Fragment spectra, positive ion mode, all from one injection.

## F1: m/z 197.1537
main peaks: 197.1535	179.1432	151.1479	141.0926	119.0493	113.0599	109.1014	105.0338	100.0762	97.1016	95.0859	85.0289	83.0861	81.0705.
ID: Ion formula C12H21O2+; adduct and structure open. Eluted at 303 s.
Annotated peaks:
  197.1535 C12H21O2+ precursor
  179.1432 C12H19O+ (loss of H2O)
  151.1479 C11H19+ (loss of CH2O2)
  113.0599 C6H9O2+ (loss of C6H12)
  109.1014 C8H13+ (loss of C4H8O2)
  97.1016 C7H13+
  95.0859 C7H11+
  85.0289 C4H5O2+
  83.0861 C6H11+
  81.0705 C6H9+

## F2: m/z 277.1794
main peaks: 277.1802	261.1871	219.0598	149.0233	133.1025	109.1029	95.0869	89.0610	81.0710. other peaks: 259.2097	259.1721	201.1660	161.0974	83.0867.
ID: Ion formula C17H25O3+; adduct and structure open. A better scan would help confirm this. Eluted at 304 s.

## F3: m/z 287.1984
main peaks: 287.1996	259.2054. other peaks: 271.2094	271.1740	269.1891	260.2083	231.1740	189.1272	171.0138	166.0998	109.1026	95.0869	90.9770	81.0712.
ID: Precursor loses H2O to 269.1891. Eluted at 305 s.

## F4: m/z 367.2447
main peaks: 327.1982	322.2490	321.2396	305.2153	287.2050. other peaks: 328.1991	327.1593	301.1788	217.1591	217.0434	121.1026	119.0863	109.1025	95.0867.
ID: Precursor loses CH2O2 to 321.2396. By mass alone: 119.0863 C9H11+. Eluted at 305 s.

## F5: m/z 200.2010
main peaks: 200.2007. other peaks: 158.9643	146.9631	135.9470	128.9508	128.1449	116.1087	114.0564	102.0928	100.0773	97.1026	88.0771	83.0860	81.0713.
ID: Ion formula C12H26NO+; adduct and structure open. A better scan would help confirm this. Eluted at 306 s.

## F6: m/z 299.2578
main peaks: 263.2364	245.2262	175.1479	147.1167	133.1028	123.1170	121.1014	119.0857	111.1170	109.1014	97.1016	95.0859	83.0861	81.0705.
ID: Ion C18H35O3+, likely [M+H]+ of C18H34O3; structure open. Eluted at 307 s.
Annotated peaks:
  245.2262 C18H29+ (loss of 3 H2O)
  147.1167 C11H15+
  123.1170 C9H15+
  121.1014 C9H13+
  119.0857 C9H11+
  111.1170 C8H15+
  109.1014 C8H13+
  97.1016 C7H13+
  95.0859 C7H11+
  83.0861 C6H11+
  81.0705 C6H9+
Chance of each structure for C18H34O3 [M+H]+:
  FA 18:1+1O, CCCCCCCCC1OC1CCCCCCCC(=O)O, p=0.31
  10-Oxooctadecanoic acid, CCCCCCCCC(=O)CCCCCCCCC(=O)O, p=0.05
  12-Oxooctadecanoic acid, CCCCCCC(=O)CCCCCCCCCCC(=O)O, p=0.04
  none of these, p=0.60

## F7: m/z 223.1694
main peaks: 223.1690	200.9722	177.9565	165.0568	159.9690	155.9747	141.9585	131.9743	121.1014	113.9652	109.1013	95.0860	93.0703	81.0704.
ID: Best ion formula, uncertain: C14H23O2+. Eluted at 307 s.

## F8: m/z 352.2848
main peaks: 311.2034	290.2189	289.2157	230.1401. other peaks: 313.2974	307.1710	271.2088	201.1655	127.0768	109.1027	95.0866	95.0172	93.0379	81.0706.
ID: Best ion formula, uncertain: C21H38NO3+. The call may need more than this one scan. Eluted at 308 s.

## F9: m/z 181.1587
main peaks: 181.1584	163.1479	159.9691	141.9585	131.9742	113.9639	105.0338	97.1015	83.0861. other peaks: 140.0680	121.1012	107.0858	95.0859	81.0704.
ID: Ion formula C12H21O+; adduct and structure open. Much of the strong signal is not assigned to this ion. Eluted at 310 s.

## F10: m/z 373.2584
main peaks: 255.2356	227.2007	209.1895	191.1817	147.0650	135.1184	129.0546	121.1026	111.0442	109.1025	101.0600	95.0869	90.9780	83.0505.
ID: Ion C20H37O6+, likely [M+H]+ of C20H36O6; structure open. A better scan would help confirm this. Eluted at 310 s.
Annotated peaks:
  227.2007 C14H27O2+
  209.1895 C14H25O+
  147.0650 C6H11O4+
  129.0546 C6H9O3+
  111.0442 C6H7O2+
  101.0600 C5H9O2+

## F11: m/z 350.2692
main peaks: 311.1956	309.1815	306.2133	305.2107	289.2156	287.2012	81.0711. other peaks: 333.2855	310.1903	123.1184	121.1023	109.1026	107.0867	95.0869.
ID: Best ion formula, uncertain: C21H36NO3+. Eluted at 310 s.

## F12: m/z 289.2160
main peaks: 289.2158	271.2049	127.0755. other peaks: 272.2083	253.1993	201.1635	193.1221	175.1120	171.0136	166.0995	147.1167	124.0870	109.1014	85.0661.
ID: Best ion formula, uncertain: C19H29O2+. Eluted at 311 s.

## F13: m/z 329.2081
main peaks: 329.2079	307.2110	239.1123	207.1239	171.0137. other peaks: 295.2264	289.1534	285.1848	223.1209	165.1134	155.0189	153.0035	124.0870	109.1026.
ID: Best ion formula, uncertain: C19H30NaO3+. This ion alone may not settle the call. Much of the strong signal is not assigned to this ion. Eluted at 311 s.

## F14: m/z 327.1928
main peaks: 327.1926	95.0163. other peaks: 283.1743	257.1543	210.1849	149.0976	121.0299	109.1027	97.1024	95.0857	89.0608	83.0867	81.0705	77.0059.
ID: Ion formula C19H28NaO3+; adduct and structure open. This ion alone may not settle the call. Eluted at 311 s.

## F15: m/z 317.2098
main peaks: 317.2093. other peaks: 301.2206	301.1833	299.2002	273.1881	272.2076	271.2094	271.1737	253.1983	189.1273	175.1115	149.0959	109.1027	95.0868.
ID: Precursor loses H2O to 299.2002. Eluted at 312 s.

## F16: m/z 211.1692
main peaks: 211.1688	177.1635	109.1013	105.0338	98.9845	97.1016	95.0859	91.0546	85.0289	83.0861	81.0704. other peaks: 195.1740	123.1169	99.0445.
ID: Ion C13H23O2+, likely [M+H]+ of C13H22O2; structure open. Eluted at 312 s.
Annotated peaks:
  211.1688 C13H23O2+ precursor
  123.1169 C9H15+ (loss of C4H8O2)
  109.1013 C8H13+
  99.0445 C5H7O2+
  97.1016 C7H13+
  95.0859 C7H11+
  91.0546 C7H7+
  85.0289 C4H5O2+
  83.0861 C6H11+
  81.0704 C6H9+

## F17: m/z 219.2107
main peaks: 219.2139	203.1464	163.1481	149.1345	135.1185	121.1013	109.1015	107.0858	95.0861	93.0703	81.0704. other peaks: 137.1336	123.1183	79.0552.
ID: Precursor loses C4H8 to 163.1481. By mass alone: 163.1481 C12H19+, 121.1013 C9H13+, 109.1015 C8H13+, 107.0858 C8H11+, 95.0861 C7H11+, 93.0703 C7H9+, 81.0704 C6H9+. Eluted at 312 s.

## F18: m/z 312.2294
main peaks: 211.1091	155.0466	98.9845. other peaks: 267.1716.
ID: Ion C14H35NO4P+, likely [M+NH4]+ of C14H31O4P; structure open. Eluted at 313 s.
Annotated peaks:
  267.1716 C12H28O4P+ (loss of C2H7N)
  211.1091 C8H20O4P+
  155.0466 C4H12O4P+
  98.9845 H4O4P+
Chance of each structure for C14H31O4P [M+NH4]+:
  dibutyl hexyl phosphate, CCCCCCOP(=O)(OCCCC)OCCCC, p=0.11
  butyl ethyl octyl phosphate, CCCCCCCCOP(=O)(OCC)OCCCC, p=0.04
  none of these, p=0.85

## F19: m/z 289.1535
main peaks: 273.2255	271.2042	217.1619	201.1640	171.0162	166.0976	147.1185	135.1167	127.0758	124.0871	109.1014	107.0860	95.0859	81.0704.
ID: By mass alone: 166.0976 C8H12N3O+, 135.1167 C10H15+, 127.0758 C7H11O2+, 124.0871 C6H10N3+, 109.1014 C8H13+, 107.0860 C8H11+, 95.0859 C7H11+, 81.0704 C6H9+. Eluted at 314 s.

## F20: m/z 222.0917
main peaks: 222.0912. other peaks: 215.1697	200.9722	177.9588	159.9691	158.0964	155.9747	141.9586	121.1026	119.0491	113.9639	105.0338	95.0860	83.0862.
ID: Probably not a sample metabolite as such: iron adduct ion, FeC8H22O3+. Eluted at 314 s.

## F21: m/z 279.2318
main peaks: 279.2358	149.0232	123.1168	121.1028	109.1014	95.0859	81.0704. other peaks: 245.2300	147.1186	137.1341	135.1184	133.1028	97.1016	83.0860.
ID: Ion formula C18H31O2+; adduct and structure open. A better scan would help confirm this. Eluted at 314 s.
Annotated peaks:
  279.2358 C18H31O2+ precursor
  123.1168 C9H15+
  109.1014 C8H13+
  97.1016 C7H13+
  95.0859 C7H11+
  83.0860 C6H11+
  81.0704 C6H9+

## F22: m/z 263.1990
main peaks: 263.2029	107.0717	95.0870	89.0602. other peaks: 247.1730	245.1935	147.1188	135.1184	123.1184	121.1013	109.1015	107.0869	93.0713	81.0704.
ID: By mass alone: 121.1013 C9H13+, 109.1015 C8H13+, 89.0602 C4H9O2+, 81.0704 C6H9+. Commonly read as 89.0602 (polyethylene glycol unit), though other structures fit. Eluted at 316 s.

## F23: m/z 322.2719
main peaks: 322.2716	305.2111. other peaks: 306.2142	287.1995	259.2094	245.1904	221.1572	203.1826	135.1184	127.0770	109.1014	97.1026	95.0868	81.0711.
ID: Ion formula C18H37NNaO2+; adduct and structure open. This ion alone may not settle the call. Eluted at 316 s.

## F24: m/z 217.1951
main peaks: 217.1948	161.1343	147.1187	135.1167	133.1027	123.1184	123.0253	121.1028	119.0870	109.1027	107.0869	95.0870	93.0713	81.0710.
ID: Ion formula C16H25+; adduct and structure open. A better scan would help confirm this. Eluted at 317 s.

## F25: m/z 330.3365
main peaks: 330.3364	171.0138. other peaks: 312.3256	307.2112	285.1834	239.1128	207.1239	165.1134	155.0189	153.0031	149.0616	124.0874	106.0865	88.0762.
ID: Best ion formula, uncertain: C20H44NO2+. Eluted at 317 s.

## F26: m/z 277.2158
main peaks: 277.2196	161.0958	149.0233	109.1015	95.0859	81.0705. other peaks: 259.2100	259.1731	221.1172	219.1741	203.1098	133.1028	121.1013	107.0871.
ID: By mass alone: 121.1013 C9H13+, 109.1015 C8H13+, 95.0859 C7H11+, 81.0705 C6H9+. Eluted at 318 s.

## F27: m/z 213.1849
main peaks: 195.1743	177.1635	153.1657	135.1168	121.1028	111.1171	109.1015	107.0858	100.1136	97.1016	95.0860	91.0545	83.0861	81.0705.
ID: [M+H]+ of C13H24O2; a weak lead is delta-Tridecalactone, CCCCCCCCC1CCCC(=O)O1 or something close to it. Eluted at 318 s.
Annotated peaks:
  195.1743 C13H23O+ (loss of H2O)
  177.1635 C13H21+ (loss of 2 H2O)
  135.1168 C10H15+ (loss of C3H10O2)
  111.1171 C8H15+
  109.1015 C8H13+
  107.0858 C8H11+
  97.1016 C7H13+
  95.0860 C7H11+
  91.0545 C7H7+
  83.0861 C6H11+
  81.0705 C6H9+

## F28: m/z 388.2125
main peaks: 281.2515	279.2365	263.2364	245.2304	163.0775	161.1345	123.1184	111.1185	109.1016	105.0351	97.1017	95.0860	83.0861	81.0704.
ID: Ion formula C22H30NO5+; adduct and structure open. A better scan would help confirm this. Much of the strong signal is not assigned to this ion. Eluted at 319 s.

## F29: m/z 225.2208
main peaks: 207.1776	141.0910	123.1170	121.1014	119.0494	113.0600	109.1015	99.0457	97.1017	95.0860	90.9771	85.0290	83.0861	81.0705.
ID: Ion C15H29O+, likely [M+H]+ of C15H28O; structure open. Eluted at 320 s.

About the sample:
Listed for the study as a whole: Homo sapiens, environmental samples
MS platform: Orbitrap (Q-Exactive)
Preparation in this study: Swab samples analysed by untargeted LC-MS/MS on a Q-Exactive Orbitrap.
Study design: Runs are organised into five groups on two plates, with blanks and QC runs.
Run details: material: swab
